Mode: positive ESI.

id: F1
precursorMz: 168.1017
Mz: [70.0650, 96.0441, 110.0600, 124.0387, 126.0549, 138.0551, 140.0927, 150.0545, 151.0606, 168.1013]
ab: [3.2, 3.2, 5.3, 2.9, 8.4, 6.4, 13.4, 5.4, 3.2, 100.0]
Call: Mass differences fit C3H6 to 126.0549. C9H14NO2+; most likely C9H13NO2 as [M+H]+. No structure assigned. Estimated probability 0.74. RT = 129 s

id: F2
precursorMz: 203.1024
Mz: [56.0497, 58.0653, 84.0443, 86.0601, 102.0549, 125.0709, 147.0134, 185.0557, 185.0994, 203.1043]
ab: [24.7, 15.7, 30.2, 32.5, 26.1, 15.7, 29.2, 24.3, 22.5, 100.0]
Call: Possibly a dimer of the ion at 102.0549. Fragments with one fitting formula: 125.0709 C6H9N2O+, 102.0549 C4H8NO2+, 86.0601 C4H8NO+, 84.0443 C4H6NO+, 58.0653 C3H8N+, 56.0497 C3H6N+. Commonly read as 84.0443 (glutamate or glutamine fragment), though other structures fit. RT = 129 s

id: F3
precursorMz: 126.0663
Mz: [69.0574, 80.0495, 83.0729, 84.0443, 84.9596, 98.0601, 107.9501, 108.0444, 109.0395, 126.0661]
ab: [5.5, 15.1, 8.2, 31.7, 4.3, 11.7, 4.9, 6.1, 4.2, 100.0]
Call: Mass differences fit NH3 to 109.0395. C5H8N3O+; most likely C5H7N3O as [M+H]+. No structure assigned. RT = 129 s

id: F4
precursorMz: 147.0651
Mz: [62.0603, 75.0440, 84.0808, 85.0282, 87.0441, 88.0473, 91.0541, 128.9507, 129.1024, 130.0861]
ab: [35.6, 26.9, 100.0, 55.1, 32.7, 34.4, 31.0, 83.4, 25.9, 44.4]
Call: Mass differences fit C2H4O2 to 87.0441. Fragments with one fitting formula: 87.0441 C4H7O2+, 85.0282 C4H5O2+, 84.0808 C5H10N+, 75.0440 C3H7O2+. Commonly read as 84.0808 (lysine or pipecolate immonium), though other structures fit. RT = 130 s

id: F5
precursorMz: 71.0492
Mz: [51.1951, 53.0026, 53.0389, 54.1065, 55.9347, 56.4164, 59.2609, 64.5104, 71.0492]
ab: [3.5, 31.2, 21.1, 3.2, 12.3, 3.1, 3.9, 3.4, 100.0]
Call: Mass differences fit H2O to 53.0389. Best ion formula, uncertain: C4H7O+. RT = 130 s

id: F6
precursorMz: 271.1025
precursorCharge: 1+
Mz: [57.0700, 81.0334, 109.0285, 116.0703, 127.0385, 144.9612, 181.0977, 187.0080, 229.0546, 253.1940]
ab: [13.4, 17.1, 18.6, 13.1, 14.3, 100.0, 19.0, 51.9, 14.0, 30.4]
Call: Mass differences fit C3H6 to 229.0546. Fragments with one fitting formula: 116.0703 C5H10NO2+, 57.0700 C4H9+. RT = 131 s

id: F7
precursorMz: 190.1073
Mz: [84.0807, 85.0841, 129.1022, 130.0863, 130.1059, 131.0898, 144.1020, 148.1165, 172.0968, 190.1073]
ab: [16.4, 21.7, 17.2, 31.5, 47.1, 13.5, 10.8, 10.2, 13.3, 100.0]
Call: Mass differences fit H2O to 172.0968, CH2O2 to 144.1020, C2H4O2 to 130.0863. Composition C8H16NO4+; not identified further. RT = 131 s

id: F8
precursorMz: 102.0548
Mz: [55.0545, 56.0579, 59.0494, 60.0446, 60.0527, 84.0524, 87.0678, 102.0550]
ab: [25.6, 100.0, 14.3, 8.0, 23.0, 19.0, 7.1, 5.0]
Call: Mass differences fit HNCO to 59.0494. Composition C4H8NO2+; not identified further. Much of the strong signal is not assigned to this ion. RT = 131 s

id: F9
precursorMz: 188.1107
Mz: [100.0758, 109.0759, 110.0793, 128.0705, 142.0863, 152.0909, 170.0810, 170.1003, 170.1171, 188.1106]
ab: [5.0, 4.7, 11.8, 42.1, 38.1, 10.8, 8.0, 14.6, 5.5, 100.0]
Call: Mass differences fit H2O to 170.1003. Best ion formula, uncertain: C8H15N2O3+. What was isolated is the M+1 isotope of that ion. Estimated probability 0.70. RT = 132 s

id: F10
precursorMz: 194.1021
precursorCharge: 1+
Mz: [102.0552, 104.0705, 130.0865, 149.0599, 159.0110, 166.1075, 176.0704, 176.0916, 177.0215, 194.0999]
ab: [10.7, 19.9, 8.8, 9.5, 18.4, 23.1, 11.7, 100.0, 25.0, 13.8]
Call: Mass differences fit H2O to 176.0916, CO to 166.1075. C7H16NO5+; most likely C7H15NO5 as [M+H]+. No structure assigned. Estimated probability 0.77. RT = 137 s.
Candidates for C7H15NO5 [M+H]+, with the chance of each: beta-Homomannojirimycin, OCC1NC(CO)C(O)C(O)C1O, p=0.13; not listed, p=0.87

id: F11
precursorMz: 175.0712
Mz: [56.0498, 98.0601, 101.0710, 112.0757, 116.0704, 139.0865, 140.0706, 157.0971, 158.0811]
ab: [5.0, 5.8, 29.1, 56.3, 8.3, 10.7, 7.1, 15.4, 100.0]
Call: Mass differences fit C2H2O3 to 101.0710. C6H11N2O4+; most likely C6H10N2O4 as [M+H]+. No structure assigned. Much of the strong signal is not assigned to this ion. RT = 137 s

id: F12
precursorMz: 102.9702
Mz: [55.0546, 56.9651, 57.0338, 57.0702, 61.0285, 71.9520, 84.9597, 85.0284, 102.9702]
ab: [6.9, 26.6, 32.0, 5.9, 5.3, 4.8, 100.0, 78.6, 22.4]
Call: Likely inorganic or metal-containing ion. A better scan would help confirm this. Estimated probability 0.78. RT = 137 s

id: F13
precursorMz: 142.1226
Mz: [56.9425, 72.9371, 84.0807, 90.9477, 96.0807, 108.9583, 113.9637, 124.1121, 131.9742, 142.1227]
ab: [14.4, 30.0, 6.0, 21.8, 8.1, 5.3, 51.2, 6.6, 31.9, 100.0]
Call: Likely inorganic or metal-containing ion. Estimated probability 0.80. RT = 138 s

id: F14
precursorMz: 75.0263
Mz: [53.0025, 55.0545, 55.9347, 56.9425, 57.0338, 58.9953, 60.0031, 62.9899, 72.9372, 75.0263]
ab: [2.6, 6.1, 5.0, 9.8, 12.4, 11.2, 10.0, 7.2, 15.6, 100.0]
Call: C3H7S+; most likely C3H6S as [M+H]+. No structure assigned. RT = 138 s

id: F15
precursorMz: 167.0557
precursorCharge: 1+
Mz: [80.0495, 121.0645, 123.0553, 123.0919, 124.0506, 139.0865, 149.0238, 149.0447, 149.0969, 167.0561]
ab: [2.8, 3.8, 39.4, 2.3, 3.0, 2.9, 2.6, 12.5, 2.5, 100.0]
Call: Mass differences fit H2O to 149.0447. Best ion formula, uncertain: C6H7N4O2+. A better scan would help confirm this. RT = 140 s

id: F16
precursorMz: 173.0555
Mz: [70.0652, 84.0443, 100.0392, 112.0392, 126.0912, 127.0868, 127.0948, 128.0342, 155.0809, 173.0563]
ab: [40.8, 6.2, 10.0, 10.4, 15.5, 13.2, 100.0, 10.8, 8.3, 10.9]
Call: Mass differences fit CH3NO to 128.0342. Best ion formula, uncertain: C6H9N2O4+. RT = 141 s

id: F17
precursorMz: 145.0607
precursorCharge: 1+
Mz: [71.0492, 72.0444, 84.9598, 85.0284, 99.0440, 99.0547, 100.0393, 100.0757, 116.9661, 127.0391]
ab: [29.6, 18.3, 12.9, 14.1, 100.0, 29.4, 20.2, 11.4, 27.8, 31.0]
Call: Mass differences fit CH3NO to 100.0393, CH2O2 to 99.0547. C5H9N2O3+; most likely C5H8N2O3 as [M+H]+. No structure assigned. RT = 141 s

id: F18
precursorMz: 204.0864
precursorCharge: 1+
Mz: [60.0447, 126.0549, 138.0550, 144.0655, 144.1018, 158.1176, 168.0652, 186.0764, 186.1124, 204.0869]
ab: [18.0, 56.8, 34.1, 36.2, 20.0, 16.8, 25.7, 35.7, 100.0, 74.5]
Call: Mass differences fit H2O to 186.0764, 2 H2O to 168.0652, C2H4O2 to 144.0655. Composition C8H14NO5+; not identified further. Estimated probability 1.00. RT = 142 s

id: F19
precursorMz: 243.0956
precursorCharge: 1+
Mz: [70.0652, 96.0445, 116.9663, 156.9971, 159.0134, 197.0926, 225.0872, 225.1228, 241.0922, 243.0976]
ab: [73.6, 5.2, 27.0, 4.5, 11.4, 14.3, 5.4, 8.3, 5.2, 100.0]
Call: C10H15N2O5+; most likely C10H14N2O5 as [M+H]+. No structure assigned. Estimated probability 0.71. RT = 143 s

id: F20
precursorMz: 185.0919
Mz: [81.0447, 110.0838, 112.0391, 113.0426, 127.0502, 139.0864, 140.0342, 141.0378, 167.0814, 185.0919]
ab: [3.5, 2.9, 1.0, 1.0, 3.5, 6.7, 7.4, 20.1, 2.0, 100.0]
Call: Mass differences fit H2O to 167.0814, C2H7N to 140.0342, CH2O2 to 139.0864. C8H13N2O3+; most likely C8H12N2O3 as [M+H]+. No structure assigned. Likely class: Azoles. Estimated probability 0.76. RT = 143 s.
Candidates for C8H12N2O3 [M+H]+, with the chance of each: 3-(3-ethylimidazol-4-yl)-2-hydroxypropanoic acid, CCn1cncc1CC(O)C(=O)O, p=0.41; 3-(1-ethylimidazol-4-yl)-2-hydroxypropanoic acid, CCn1cnc(CC(O)C(=O)O)c1, p=0.03; not listed, p=0.56

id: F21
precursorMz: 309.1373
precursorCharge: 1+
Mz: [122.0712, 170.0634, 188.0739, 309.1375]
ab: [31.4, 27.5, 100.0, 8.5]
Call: Likely Cc1ncc(C[n+]2c(CCO)sc(CCO)c2C)c(N)n1 (C14H21N4O2S, [M]+). Likely class: Diazines. Estimated probability 0.75. RT = 144 s.
Candidates for C14H21N4O2S [M]+, with the chance of each: Cc1ncc(C[n+]2c(CCO)sc(CCO)c2C)c(N)n1, p=0.75; not listed, p=0.25

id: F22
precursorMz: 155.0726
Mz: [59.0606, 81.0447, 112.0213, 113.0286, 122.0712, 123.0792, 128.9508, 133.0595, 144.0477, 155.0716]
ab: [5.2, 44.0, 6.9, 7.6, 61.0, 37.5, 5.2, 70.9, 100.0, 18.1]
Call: Unassigned. RT = 144 s

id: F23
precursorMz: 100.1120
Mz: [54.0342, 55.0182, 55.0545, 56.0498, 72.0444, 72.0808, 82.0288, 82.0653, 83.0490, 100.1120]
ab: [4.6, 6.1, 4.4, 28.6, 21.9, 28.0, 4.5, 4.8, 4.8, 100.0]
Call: Mass differences fit C2H4 to 72.0808, C2H7N to 55.0545. C6H14N+; most likely C6H13N as [M+H]+. No structure assigned. Estimated probability 0.87. RT = 146 s

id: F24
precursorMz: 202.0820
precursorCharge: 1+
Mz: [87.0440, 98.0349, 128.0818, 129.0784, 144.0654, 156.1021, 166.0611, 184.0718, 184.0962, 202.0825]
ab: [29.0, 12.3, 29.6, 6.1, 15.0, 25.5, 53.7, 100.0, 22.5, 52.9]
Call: Mass differences fit H2O to 184.0718, 2 H2O to 166.0611, C2H2O3 to 128.0818. Fragments with one fitting formula: 144.0654 C6H10NO3+, 128.0818 C5H10N3O+, 98.0349 C3H4N3O+, 87.0440 C4H7O2+. RT = 148 s

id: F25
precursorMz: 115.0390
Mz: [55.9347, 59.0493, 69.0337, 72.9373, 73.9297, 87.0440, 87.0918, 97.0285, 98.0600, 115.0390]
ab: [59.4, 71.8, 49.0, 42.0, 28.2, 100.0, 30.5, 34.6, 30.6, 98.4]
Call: Mass differences fit H2O to 97.0285, CO to 87.0440, CH2O2 to 69.0337. Fragments with one fitting formula: 97.0285 C5H5O2+, 87.0440 C4H7O2+, 69.0337 C4H5O+, 59.0493 C3H7O+. RT = 148 s

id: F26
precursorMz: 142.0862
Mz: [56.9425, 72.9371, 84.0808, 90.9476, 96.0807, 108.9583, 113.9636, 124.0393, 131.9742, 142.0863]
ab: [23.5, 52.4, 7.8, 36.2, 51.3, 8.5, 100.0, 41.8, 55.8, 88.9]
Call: Mass differences fit CH2O2 to 96.0807. Best ion formula, uncertain: C7H12NO2+. Much of the strong signal is not assigned to this ion. RT = 149 s

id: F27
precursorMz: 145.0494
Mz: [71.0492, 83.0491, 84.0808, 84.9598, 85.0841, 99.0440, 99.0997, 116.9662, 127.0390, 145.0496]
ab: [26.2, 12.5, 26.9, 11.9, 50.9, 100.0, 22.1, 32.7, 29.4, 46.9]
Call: Mass differences fit H2O to 127.0390, CH2O2 to 99.0440, C2H2O3 to 71.0492. Fragments with one fitting formula: 127.0390 C6H7O3+, 99.0440 C5H7O2+, 83.0491 C5H7O+, 71.0492 C4H7O+. RT = 149 s

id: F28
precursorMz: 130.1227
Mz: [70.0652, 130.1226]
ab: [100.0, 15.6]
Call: C7H16NO+; most likely C7H15NO as [M+H]+. No structure assigned. Estimated probability 0.88. RT = 150 s

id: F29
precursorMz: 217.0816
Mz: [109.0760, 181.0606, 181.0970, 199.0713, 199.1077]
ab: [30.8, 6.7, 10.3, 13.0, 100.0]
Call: Mass differences fit H2O to 199.0713. Best ion formula, uncertain: C8H13N2O5+. RT = 150 s

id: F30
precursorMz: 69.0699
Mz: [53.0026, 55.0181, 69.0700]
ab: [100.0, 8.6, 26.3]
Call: Composition C5H9+; not identified further. Another ion of the same compound would help confirm this. RT = 150 s

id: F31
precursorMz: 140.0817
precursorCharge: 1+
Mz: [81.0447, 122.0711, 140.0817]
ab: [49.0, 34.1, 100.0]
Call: Mass differences fit H2O to 122.0711. Likely 4-Amino-5-hydroxymethyl-2-methylpyrimidine, Cc1ncc(CO)c(=N)[nH]1 (C6H9N3O, [M+H]+). Likely class: Diazines. Estimated probability 0.80. RT = 152 s.
Candidates for C6H9N3O [M+H]+, with the chance of each: 4-Amino-5-hydroxymethyl-2-methylpyrimidine, Cc1ncc(CO)c(=N)[nH]1, p=0.80; not listed, p=0.20

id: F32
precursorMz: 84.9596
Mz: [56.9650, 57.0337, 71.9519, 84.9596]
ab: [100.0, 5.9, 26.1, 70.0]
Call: Mass differences fit CO to 56.9650. RT = 152 s

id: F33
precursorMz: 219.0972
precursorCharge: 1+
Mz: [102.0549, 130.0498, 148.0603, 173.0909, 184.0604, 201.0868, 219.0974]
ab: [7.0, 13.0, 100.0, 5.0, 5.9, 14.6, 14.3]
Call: Mass differences fit H2O to 201.0868. Likely Alanine glutamate, CC(N)C(=O)NC(CCC(=O)O)C(=O)O or a close isomer (C8H14N2O5, [M+H]+). Likely class: Carboxylic acids and derivatives. Estimated probability 0.80. RT = 153 s.
Candidates for C8H14N2O5 [M+H]+, with the chance of each: Alanine glutamate, CC(N)C(=O)NC(CCC(=O)O)C(=O)O, p=0.80; not listed, p=0.20

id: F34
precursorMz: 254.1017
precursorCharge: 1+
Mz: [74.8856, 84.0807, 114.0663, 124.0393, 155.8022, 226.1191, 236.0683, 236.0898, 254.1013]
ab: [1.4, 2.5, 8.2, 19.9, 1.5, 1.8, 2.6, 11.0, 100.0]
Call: Best ion formula, uncertain: C12H16NO5+. Another ion of the same compound would help confirm this. Estimated probability 0.54. RT = 153 s

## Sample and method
Source: Homo sapiens
Preparation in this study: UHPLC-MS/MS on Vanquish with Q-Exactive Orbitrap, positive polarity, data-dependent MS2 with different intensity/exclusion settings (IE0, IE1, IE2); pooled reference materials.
This injection: extract: lyophilized; treatment: vegan diet; material: stool; method: LC-MS/MS positive, data-dependent MS2 setting IE1
Dataset: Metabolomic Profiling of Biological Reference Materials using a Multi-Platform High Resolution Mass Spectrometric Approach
